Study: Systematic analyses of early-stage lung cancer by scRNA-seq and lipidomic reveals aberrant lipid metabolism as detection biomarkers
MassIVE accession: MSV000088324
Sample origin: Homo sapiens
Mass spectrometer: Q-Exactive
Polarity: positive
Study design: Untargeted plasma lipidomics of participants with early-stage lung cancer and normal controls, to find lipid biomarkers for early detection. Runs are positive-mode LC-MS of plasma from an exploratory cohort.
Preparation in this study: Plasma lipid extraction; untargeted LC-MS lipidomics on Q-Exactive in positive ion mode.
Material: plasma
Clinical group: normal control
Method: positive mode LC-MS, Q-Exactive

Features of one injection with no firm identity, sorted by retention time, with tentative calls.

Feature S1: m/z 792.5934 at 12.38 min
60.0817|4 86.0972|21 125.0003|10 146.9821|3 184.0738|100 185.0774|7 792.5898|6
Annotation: Likely the lipid PC O-38:6 (C46H82NO7P, [M+H]+). Confidence 0.90.

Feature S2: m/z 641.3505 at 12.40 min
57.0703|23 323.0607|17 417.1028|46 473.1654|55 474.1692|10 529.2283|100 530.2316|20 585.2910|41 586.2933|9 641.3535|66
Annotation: Mass differences fit C4H8 to 585.2910. Low-mass fragments fit 57.0703 C4H9+. No confident formula. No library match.

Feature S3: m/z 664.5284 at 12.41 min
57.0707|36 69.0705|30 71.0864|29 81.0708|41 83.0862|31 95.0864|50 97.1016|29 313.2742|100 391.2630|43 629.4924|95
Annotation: Mass differences fit H2O + NH3 to 629.4924. Best ion formula, uncertain: C43H70NO4+. This ion alone may not settle the call. Confidence 0.53.

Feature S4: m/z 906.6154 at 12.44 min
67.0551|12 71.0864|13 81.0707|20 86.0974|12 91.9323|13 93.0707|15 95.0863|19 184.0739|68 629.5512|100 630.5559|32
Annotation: The ion is C47H89NO13P+. This scan alone may not settle the call. Confidence 0.91.

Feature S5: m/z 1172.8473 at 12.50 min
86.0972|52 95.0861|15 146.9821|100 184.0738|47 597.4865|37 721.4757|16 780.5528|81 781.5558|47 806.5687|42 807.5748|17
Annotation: Low-mass fragments fit 95.0861 C7H11+, 86.0972 C5H12N+. No confident formula. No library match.

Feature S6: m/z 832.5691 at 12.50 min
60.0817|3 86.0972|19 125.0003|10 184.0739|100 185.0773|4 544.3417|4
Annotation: Likely formula C44H82NO11P ([M+H]+, ion C44H83NO11P+). Confidence 0.72.
Chance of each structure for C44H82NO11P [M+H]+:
  p-isopgf2-pc, CCCCCCCCCCCCCCCC(=O)OCC(COP(=O)([O-])OCC[N+](C)(C)C)OC(=O)CCCC=CCC1C(O)CC(O)C1C=CC(O)CCCCC 11%
  CCCCCCCCCCCCCCCC(=O)OC(COC(=O)CCCCCCC1C(O)CC(=O)C1C=CC(O)CCCCC)COP(=O)([O-])OCC[N+](C)(C)C 3%
  not listed 86%

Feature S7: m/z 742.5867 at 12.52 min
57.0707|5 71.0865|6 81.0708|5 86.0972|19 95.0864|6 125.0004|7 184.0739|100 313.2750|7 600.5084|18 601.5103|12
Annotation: A weak lead: SM 36:4;O2, C41H77N2O6P, [M+NH4]+. Confidence 0.52.

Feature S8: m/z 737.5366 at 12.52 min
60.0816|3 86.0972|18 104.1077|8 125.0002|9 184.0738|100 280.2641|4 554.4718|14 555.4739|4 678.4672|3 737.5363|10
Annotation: Low-mass fragments fit 104.1077 C5H14NO+, 86.0972 C5H12N+. No confident formula. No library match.
